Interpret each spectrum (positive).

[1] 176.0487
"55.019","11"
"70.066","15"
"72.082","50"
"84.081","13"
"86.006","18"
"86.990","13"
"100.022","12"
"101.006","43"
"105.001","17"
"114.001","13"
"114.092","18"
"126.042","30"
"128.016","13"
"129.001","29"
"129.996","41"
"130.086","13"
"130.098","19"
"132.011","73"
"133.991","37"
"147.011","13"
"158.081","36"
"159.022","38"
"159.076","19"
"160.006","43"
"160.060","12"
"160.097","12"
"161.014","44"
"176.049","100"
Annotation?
Mass differences fit NH3 to 159.022. Fragments with one fitting formula: 84.081 C5H10N+, 72.082 C4H10N+. No formula scored well. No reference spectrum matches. RT 9.8 min. Collision energy 30.

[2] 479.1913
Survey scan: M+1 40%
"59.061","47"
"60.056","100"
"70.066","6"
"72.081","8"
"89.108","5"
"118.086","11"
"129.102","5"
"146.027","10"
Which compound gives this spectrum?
Fragments with one fitting formula: 129.102 C6H13N2O+, 118.086 C5H12NO2+, 89.108 C4H13N2+, 72.081 C4H10N+, 70.066 C4H8N+. No formula scored well. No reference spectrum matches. RT 9.8 min. Collision energy 30.

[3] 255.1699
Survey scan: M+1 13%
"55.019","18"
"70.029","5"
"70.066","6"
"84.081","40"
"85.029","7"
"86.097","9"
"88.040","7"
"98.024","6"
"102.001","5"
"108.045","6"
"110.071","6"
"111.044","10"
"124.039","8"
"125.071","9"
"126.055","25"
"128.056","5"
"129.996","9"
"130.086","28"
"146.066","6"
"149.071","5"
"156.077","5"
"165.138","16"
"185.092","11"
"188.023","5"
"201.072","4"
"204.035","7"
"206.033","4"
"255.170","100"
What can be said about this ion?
Ion formula probably C13H23N2O3+. Confidence 0.51. RT 9.8 min. Collision energy 30.
Annotated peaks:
55.019 = C3H3O+
70.029 = C3H4NO+
70.066 = C4H8N+
84.081 = C5H10N+
85.029 = C4H5O2+
86.097 = C5H12N+
88.040 = C3H6NO2+
98.024 = C4H4NO2+
108.045 = C6H6NO+
111.044 = C6H7O2+
124.039 = C6H6NO2+
125.071 = C6H9N2O+
126.055 = C6H8NO2+
130.086 = C6H12NO2+
165.138 = C10H17N2+ (loss of C3H6O3)
185.092 = C8H13N2O3+ (loss of C5H10)
255.170 = C13H23N2O3+ precursor

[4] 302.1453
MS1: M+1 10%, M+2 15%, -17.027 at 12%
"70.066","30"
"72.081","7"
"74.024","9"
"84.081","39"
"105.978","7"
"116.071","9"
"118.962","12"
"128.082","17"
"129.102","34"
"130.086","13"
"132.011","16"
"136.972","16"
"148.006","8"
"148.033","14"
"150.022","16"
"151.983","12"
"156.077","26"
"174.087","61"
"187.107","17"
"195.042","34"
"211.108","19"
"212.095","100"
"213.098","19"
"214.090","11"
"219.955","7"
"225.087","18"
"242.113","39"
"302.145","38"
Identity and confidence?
Fragments with one fitting formula: 174.087 C6H12N3O3+, 156.077 C6H10N3O2+, 129.102 C6H13N2O+, 128.082 C5H10N3O+, 84.081 C5H10N+, 74.024 C2H4NO2+, 72.081 C4H10N+, 70.066 C4H8N+. No formula scored well. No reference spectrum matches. RT 9.8 min. Collision energy 30.

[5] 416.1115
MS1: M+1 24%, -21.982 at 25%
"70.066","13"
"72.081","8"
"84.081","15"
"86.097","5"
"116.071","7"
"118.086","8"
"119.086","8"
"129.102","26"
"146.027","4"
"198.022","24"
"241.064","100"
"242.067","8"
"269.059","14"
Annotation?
Tentative formulas, best first: C16H22N3O8S+ (score 0.65, explains 95%). The first would be C16H21N3O8S as [M+H]+. Under C16H22N3O8S+: fragment formulas: 269.059 C11H13N2O4S+, 241.064 C10H13N2O3S+, 198.022 C8H8NO3S+, 146.027 C5H8NO2S+, 129.102 C6H13N2O+, 119.086 C9H11+, 118.086 C5H12NO2+, 116.071 C5H10NO2+, 86.097 C5H12N+, 84.081 C5H10N+, 72.081 C4H10N+, 70.066 C4H8N+. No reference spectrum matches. RT 9.8 min. Collision energy 30.

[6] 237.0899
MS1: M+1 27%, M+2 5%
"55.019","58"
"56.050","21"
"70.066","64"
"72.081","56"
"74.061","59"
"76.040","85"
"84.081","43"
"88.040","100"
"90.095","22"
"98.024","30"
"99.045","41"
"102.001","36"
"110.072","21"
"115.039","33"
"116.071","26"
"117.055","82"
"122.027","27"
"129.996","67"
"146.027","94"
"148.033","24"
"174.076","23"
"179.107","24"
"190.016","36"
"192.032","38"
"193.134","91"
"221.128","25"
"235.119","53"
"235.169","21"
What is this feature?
Mass differences fit C2H7N to 192.032, C3H9NO2 to 146.027. Fragments with one fitting formula: 117.055 C5H9O3+, 116.071 C5H10NO2+, 115.039 C5H7O3+, 110.072 C5H8N3+, 99.045 C5H7O2+, 88.040 C3H6NO2+, 84.081 C5H10N+, 76.040 C2H6NO2+, 74.061 C3H8NO+, 72.081 C4H10N+. No formula scored well. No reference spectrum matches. RT 9.8 min. Collision energy 30.

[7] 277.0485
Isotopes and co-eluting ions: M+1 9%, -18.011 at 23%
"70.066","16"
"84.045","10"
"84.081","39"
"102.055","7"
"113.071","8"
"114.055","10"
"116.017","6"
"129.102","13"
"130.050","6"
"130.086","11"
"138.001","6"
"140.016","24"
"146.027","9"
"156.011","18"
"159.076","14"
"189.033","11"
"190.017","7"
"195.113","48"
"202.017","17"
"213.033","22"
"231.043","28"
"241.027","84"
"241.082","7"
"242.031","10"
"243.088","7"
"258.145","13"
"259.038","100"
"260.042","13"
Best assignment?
Ion formula probably C9H13N2O6S+. Confidence 0.80. RT 9.9 min. Collision energy 30.
Annotated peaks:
70.066 = C4H8N+
84.045 = C4H6NO+
84.081 = C5H10N+
102.055 = C4H8NO2+
113.071 = C5H9N2O+
114.055 = C5H8NO2+
116.017 = C4H6NOS+
129.102 = C6H13N2O+
130.050 = C5H8NO3+
130.086 = C6H12NO2+
138.001 = C6H4NOS+
140.016 = C6H6NOS+
146.027 = C5H8NO2S+
156.011 = C6H6NO2S+
159.076 = C6H11N2O3+
189.033 = C6H9N2O3S+ (loss of C3H4O3)
190.017 = C6H8NO4S+ (loss of C3H5NO2)
202.017 = C7H8NO4S+ (loss of C2H5NO2)
213.033 = C8H9N2O3S+ (loss of CH2O2 + H2O)
231.043 = C8H11N2O4S+ (loss of CH2O2)
241.027 = C9H9N2O4S+ (loss of 2 H2O)
259.038 = C9H11N2O5S+ (loss of H2O)

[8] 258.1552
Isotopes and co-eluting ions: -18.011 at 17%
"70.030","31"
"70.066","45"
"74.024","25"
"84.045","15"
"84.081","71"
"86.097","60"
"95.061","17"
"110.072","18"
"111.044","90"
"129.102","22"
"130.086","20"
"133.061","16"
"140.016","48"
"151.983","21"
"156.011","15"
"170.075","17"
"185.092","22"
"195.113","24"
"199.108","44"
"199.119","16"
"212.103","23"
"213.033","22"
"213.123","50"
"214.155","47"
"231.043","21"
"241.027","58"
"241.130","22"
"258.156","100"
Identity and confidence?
Ion formula probably C10H20N5O3+. The call may need more than this one scan. Confidence 0.60. RT 9.9 min. Collision energy 30.
Annotated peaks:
70.030 = C3H4NO+
70.066 = C4H8N+
74.024 = C2H4NO2+
84.045 = C4H6NO+
84.081 = C5H10N+
86.097 = C5H12N+
95.061 = C5H7N2+
110.072 = C5H8N3+
111.044 = C6H7O2+
129.102 = C6H13N2O+
130.086 = C6H12NO2+
133.061 = C4H9N2O3+
185.092 = C8H13N2O3+ (loss of C2H7N3)
199.108 = C9H15N2O3+ (loss of CH5N3)
199.119 = C8H15N4O2+ (loss of C2H5NO)
212.103 = C9H14N3O3+ (loss of CH6N2)
241.130 = C10H17N4O3+ (loss of NH3)
258.156 = C10H20N5O3+ precursor

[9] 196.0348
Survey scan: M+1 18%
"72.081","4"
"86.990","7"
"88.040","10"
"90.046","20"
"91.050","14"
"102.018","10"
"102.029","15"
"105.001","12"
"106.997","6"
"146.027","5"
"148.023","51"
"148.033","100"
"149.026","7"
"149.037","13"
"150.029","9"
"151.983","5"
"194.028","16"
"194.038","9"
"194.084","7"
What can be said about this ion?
Fragments with one fitting formula: 150.029 C6H4N3O2+, 88.040 C3H6NO2+. No formula scored well. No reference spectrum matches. RT 9.9 min. Collision energy 30.

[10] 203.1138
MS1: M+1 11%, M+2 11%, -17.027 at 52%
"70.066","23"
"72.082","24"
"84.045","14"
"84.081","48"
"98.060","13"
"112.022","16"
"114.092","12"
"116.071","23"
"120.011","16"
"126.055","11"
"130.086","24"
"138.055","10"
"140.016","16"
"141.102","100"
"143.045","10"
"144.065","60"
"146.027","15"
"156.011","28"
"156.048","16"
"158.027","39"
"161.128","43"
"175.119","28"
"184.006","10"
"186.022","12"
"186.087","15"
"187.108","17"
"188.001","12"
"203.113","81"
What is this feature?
Ion formula probably C7H15N4O3+. RT 10.0 min. Collision energy 30.

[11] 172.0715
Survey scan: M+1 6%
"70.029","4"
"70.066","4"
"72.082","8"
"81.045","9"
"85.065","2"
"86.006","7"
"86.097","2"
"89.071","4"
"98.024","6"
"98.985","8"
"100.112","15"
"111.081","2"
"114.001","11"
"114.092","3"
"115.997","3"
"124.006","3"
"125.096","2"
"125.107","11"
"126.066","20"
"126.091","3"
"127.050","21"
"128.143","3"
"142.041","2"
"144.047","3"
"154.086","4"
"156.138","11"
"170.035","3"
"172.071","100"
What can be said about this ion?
Composition C6H10N3O3+; not identified further. RT 10.0 min. Collision energy 30.

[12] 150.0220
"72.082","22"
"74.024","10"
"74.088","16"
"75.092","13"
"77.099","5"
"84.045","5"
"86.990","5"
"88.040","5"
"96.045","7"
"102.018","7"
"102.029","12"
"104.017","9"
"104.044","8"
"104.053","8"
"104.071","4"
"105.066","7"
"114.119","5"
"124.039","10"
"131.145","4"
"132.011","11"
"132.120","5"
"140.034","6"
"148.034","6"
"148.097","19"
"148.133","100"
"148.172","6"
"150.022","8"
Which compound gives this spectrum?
Fragments with one fitting formula: 88.040 C3H6NO2+, 74.024 C2H4NO2+. No formula scored well. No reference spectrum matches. The spectrum may be mixed. RT 10.1 min. Collision energy 30.

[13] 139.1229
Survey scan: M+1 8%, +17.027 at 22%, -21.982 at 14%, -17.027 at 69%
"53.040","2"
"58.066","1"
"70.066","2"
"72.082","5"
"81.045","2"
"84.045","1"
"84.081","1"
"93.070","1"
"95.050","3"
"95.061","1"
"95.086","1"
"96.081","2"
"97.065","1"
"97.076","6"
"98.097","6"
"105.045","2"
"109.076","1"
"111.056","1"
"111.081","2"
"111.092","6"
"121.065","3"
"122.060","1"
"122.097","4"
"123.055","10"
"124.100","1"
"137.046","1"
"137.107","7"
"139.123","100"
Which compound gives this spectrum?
Ion formula probably C8H15N2+. Confidence 0.77. RT 10.2 min. Collision energy 30.
Annotated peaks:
53.040 = C4H5+ (loss of C4H10N2)
58.066 = C3H8N+ (loss of C5H7N)
70.066 = C4H8N+ (loss of C4H7N)
72.082 = C4H10N+ (loss of C4H5N)
81.045 = C4H5N2+ (loss of C4H10)
84.081 = C5H10N+ (loss of C3H5N)
93.070 = C7H9+ (loss of CH6N2)
95.061 = C5H7N2+ (loss of C3H8)
95.086 = C7H11+ (loss of CH4N2)
96.081 = C6H10N+ (loss of C2H5N)
97.076 = C5H9N2+ (loss of C3H6)
98.097 = C6H12N+ (loss of C2H3N)
109.076 = C6H9N2+ (loss of C2H6)
111.092 = C6H11N2+ (loss of C2H4)
122.097 = C8H12N+ (loss of NH3)
139.123 = C8H15N2+ precursor

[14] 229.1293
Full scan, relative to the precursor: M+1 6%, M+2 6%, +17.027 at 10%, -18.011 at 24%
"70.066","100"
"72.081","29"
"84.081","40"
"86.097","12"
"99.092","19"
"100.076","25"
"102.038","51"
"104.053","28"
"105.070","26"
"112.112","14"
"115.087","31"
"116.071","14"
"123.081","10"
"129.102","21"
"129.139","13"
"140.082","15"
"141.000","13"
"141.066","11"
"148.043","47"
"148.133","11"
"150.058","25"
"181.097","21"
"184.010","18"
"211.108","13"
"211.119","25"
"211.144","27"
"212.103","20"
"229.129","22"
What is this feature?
Ion formula probably C9H17N4O3+. Confidence 0.83. RT 10.2 min. Collision energy 30.
Annotated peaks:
70.066 = C4H8N+
72.081 = C4H10N+
84.081 = C5H10N+
86.097 = C5H12N+
99.092 = C5H11N2+
100.076 = C5H10NO+
112.112 = C7H14N+
115.087 = C5H11N2O+
116.071 = C5H10NO2+
129.102 = C6H13N2O+
129.139 = C7H17N2+ (loss of C2N2O3)
140.082 = C6H10N3O+ (loss of C3H7NO2)
141.066 = C6H9N2O2+ (loss of C3H8N2O)
211.119 = C9H15N4O2+ (loss of H2O)
212.103 = C9H14N3O3+ (loss of NH3)
229.129 = C9H17N4O3+ precursor

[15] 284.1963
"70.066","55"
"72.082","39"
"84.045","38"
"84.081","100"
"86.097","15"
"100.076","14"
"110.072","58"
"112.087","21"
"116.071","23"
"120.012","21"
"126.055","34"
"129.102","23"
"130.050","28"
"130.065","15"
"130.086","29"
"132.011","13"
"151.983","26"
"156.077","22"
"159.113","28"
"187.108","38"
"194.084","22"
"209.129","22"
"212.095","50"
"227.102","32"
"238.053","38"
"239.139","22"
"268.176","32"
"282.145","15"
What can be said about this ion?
Ion formula probably C14H26N3O3+. The call may need more than this one scan. Confidence 0.67. RT 10.2 min. Collision energy 30.
Annotated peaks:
70.066 = C4H8N+
72.082 = C4H10N+
84.045 = C4H6NO+
84.081 = C5H10N+
86.097 = C5H12N+
100.076 = C5H10NO+
110.072 = C5H8N3+
112.087 = C5H10N3+
116.071 = C5H10NO2+
126.055 = C6H8NO2+
129.102 = C6H13N2O+
130.050 = C5H8NO3+
130.065 = C9H8N+
130.086 = C6H12NO2+
156.077 = C6H10N3O2+
159.113 = C7H15N2O2+
187.108 = C8H15N2O3+ (loss of C6H11N)
209.129 = C11H17N2O2+ (loss of C3H9NO)
239.139 = C12H19N2O3+ (loss of C2H7N)

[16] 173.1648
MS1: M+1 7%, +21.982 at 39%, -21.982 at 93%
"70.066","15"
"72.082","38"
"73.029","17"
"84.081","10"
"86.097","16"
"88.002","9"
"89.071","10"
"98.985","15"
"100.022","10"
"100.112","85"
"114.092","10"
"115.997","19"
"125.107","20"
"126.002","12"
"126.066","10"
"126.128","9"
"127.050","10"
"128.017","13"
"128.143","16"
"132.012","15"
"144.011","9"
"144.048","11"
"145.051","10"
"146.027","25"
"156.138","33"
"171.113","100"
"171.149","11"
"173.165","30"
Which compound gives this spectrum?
Ion formula probably C9H21N2O+. RT 10.2 min. Collision energy 30.

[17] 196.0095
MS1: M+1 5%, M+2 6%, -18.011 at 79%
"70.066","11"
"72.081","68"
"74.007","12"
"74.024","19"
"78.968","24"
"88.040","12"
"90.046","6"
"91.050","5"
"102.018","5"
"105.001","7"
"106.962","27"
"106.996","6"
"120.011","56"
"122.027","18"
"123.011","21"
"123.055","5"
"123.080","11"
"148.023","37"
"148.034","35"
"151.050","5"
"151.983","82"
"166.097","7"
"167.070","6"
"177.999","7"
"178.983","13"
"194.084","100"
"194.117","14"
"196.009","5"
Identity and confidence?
Ion C5H10NO3S2+, likely [M+H]+ of C5H9NO3S2; structure open. Likely class: Carboxylic acids and derivatives. Confidence 0.82. RT 10.3 min. Collision energy 30.
Annotated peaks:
70.066 = C4H8N+
72.081 = C4H10N+
74.007 = C2H4NS+
74.024 = C2H4NO2+
78.968 = CH3S2+
88.040 = C3H6NO2+
105.001 = C3H5O2S+ (loss of C2H5NOS)
106.962 = C2H3OS2+ (loss of C3H7NO2)
120.011 = C3H6NO2S+ (loss of C2H4OS)
122.027 = C3H8NO2S+ (loss of C2H2OS)
123.011 = C3H7O3S+ (loss of C2H3NS)
151.983 = C3H6NO2S2+ (loss of C2H4O)
177.999 = C5H8NO2S2+ (loss of H2O)
178.983 = C5H7O3S2+ (loss of NH3)
196.009 = C5H10NO3S2+ precursor
Candidates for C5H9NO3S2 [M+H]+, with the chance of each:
0.10 NC(CSSCC=O)C(=O)O (in silico)
0.90 something else

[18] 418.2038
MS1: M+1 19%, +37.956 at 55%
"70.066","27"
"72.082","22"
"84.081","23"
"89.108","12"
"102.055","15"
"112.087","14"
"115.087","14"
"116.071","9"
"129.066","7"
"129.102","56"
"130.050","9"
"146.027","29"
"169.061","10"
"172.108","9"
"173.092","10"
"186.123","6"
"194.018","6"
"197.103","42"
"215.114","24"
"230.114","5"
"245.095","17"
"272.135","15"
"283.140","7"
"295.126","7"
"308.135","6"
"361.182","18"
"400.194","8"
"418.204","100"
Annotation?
Mass differences fit H2O to 400.194. Fragments with one fitting formula: 173.092 C7H13N2O3+, 172.108 C7H14N3O2+, 169.061 C7H9N2O3+, 130.050 C5H8NO3+, 129.102 C6H13N2O+, 129.066 C5H9N2O2+, 116.071 C5H10NO2+, 115.087 C5H11N2O+, 112.087 C5H10N3+, 102.055 C4H8NO2+, 89.108 C4H13N2+, 84.081 C5H10N+, 72.082 C4H10N+, 70.066 C4H8N+. No formula scored well. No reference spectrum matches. RT 10.3 min. Collision energy 30.

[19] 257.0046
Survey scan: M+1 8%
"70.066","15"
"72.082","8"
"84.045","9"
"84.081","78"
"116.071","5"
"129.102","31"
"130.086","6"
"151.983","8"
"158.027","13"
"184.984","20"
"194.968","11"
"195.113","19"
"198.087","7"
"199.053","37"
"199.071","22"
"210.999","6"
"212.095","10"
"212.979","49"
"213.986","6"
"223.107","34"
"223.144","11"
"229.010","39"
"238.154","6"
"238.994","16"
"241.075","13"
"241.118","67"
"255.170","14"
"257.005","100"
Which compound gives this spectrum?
Mass differences fit H2O to 238.994, CO to 229.010. No formula scored well. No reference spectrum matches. RT 10.4 min. Collision energy 30.

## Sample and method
Species: Mus musculus gut microbiota
Mass spectrometer: Thermo Q Exactive Orbitrap
Time: 24 h
Material: culture medium of fecal microbiota
Method: HILIC positive mode
Treatment: 13C-cellulose
Dose: 4 g/L
Sample: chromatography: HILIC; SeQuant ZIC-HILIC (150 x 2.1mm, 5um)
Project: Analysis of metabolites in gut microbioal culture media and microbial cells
